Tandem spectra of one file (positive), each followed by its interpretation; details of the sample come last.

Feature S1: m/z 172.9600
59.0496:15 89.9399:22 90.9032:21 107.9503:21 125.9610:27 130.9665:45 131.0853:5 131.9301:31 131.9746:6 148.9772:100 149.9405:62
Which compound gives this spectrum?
Reads as inorganic or metal-containing ion. Observed at 5.7 min.

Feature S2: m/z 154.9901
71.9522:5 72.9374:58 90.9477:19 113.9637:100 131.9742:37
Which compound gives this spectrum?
Reads as inorganic or metal-containing ion. Observed at 5.7 min.

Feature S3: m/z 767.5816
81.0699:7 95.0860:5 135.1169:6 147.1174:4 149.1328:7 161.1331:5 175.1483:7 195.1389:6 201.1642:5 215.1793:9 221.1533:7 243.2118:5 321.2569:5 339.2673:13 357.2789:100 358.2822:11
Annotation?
[M+H]+ of C48H78O7; a weak lead is CC(CCC(=O)OC1CCC2(C)C(CCC3C2CC(O)C2(C)C(C(C)CCC(=O)O)CCC32)C1)C1CCC2C3CCC4CC(O)CCC4(C)C3CC(O)C12C or something close to it. Observed at 5.8 min.

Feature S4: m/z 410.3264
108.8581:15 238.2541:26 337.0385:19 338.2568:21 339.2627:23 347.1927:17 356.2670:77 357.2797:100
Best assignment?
Composition C24H44NO4+; not identified further. Much of the strong signal is not assigned to this ion. Observed at 5.8 min.

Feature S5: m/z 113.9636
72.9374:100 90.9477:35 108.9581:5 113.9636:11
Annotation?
Probably not a sample metabolite as such: iron adduct ion, FeC2H4NO+. Observed at 5.8 min.

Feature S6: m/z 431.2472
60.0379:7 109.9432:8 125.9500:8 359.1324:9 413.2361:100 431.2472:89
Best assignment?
Mass differences fit H2O to 413.2361. Tentative composition C28H32FN2O+. This scan alone may not settle the call. Observed at 5.8 min.

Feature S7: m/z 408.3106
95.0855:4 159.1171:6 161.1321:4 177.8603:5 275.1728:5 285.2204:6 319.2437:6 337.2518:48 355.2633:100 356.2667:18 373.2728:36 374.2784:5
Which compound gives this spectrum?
Mass differences fit H2O + NH3 to 373.2728. [M+NH4]+ of C24H38O4; probably 7alpha-hydroxy-3-oxo-5beta-cholan-24-oate, CC(CCC(=O)O)C1CCC2C3C(O)CC4CC(=O)CCC4(C)C3CCC12C or a near isomer. Class: Steroids and steroid derivatives. Observed at 5.8 min.
Ranked candidates for C24H38O4 [M+NH4]+: 0.28 12alpha-hydroxy-3-oxo-5beta-cholan-24-oate, CC(CCC(=O)O)C1CCC2C3CCC4CC(=O)CCC4(C)C3CC(O)C12C; 0.21 7alpha-hydroxy-3-oxo-5beta-cholan-24-oate, CC(CCC(=O)O)C1CCC2C3C(O)CC4CC(=O)CCC4(C)C3CCC12C; 0.03 CC(CCC(=O)O)C1CCC2C3CC(=O)C4CC(O)CCC4(C)C3CCC12C; 0.48 none of these

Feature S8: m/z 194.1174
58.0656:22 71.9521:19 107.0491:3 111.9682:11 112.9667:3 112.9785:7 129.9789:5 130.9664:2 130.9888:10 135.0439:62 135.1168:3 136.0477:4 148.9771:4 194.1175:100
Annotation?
Mass differences fit C3H9N to 135.0439. Ion C11H16NO2+, likely [M]+ of C11H16NO2; structure open. Observed at 5.8 min.
Ranked candidates for C11H16NO2 [M]+: 0.48 (4-carboxyphenyl)methyl-trimethylazanium, C[N+](C)(C)Cc1ccc(C(=O)O)cc1; 0.03 (3-carboxyphenyl)methyl-trimethylazanium, C[N+](C)(C)Cc1cccc(C(=O)O)c1; 0.49 none of these

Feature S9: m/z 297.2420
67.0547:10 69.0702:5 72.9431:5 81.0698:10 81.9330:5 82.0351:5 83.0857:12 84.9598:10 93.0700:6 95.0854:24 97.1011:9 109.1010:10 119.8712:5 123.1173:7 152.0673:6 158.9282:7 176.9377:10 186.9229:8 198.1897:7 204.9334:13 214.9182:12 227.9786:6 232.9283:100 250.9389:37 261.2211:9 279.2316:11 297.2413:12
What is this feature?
Mass differences fit H2O to 279.2316. Assigned ions: 95.0854 C7H11+, 83.0857 C6H11+. Composition C18H33O3+; not identified further. Much of the strong signal is not assigned to this ion. Observed at 5.8 min.

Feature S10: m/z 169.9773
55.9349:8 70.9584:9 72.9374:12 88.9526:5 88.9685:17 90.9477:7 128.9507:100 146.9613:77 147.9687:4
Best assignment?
Reads as inorganic or metal-containing ion. Observed at 5.9 min.

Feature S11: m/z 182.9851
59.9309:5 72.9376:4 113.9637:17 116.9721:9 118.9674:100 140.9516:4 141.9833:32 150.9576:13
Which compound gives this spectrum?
Reads as inorganic or metal-containing ion. Observed at 5.9 min.

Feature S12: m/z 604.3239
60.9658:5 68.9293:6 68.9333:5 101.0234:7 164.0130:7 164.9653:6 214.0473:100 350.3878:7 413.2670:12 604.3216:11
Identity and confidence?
Fragments with one fitting formula: 101.0234 C4H5O3+. Formula candidates: C29H51NO10P+ 0.42; C34H47NNaO7+ 0.10. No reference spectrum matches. Observed at 5.9 min.

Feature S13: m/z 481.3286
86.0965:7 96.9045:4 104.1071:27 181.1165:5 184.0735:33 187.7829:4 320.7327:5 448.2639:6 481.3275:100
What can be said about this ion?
Fragments with one fitting formula: 104.1071 C5H14NO+, 86.0965 C5H12N+. No confident formula. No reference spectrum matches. Observed at 5.9 min.

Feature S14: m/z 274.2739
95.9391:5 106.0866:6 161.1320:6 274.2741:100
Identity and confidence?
Composition C16H36NO2+; not identified further. Observed at 5.9 min.

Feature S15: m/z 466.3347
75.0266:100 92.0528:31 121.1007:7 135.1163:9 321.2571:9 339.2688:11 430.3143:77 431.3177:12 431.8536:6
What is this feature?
Mass differences fit 2 H2O to 430.3143. [M+H]+ of C27H47NO3S; a weak lead is CSCCNC(=O)CCC(C)C1CCC2C3CCC4CC(O)CCC4(C)C3CC(O)C12C or something close to it. Class: Steroids and steroid derivatives. Observed at 5.9 min.
Ranked candidates for C27H47NO3S [M+H]+: 0.39 CSCCNC(=O)CCC(C)C1CCC2C3CCC4CC(O)CCC4(C)C3CC(O)C12C; 0.19 CSCCNC(=O)CCC(C)C1CCC2C3C(O)CC4CC(O)CCC4(C)C3CCC12C; 0.42 none of these

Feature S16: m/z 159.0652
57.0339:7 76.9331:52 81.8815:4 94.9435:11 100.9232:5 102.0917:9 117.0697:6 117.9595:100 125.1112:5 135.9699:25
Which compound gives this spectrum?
Reads as inorganic or metal-containing ion. Observed at 6.0 min.

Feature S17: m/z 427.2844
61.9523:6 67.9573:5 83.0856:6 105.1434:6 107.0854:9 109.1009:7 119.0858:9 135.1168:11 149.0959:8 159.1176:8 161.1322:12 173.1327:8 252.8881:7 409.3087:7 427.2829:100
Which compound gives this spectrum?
Fragment formulas: 161.1322 C12H17+, 159.1176 C12H15+, 149.0959 C10H13O+, 135.1168 C10H15+, 119.0858 C9H11+, 107.0854 C8H11+. Tentative composition C27H39O4+. Observed at 6.0 min.
Ranked candidates for C27H38O4 [M+H]+: 0.18 scopadiol, C=C1CC(OC(=O)c2ccccc2)C2C(C)(CO)CCCC2(C)C1CCC(C)=CCO; 0.08 CC(=O)OC1CCC2C3CCC4Cc5oc(C(=O)C(C)C)cc5CC4(C)C3CCC12C; 0.04 COC(=O)C1=C(C(=O)OC)C2(C)CCC3C(C)(CCC4C5(C)CC5CCC34C)C2=CC1; 0.70 none of these

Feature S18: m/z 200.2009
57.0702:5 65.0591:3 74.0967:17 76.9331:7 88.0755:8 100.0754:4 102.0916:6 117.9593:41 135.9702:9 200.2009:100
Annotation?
Ion C12H26NO+, likely [M+H]+ of C12H25NO; structure open. Observed at 6.0 min.

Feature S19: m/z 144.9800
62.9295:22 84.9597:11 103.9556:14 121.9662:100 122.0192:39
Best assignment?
Reads as inorganic or metal-containing ion. Observed at 6.0 min.

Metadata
Organism or sample type: Rattus
Acquired on: Q Exactive
Preparation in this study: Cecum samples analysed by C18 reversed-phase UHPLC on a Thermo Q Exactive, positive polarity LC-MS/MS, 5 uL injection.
Material: cecum
Method: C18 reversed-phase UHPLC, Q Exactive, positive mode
Title: SEED - Rat Cecum
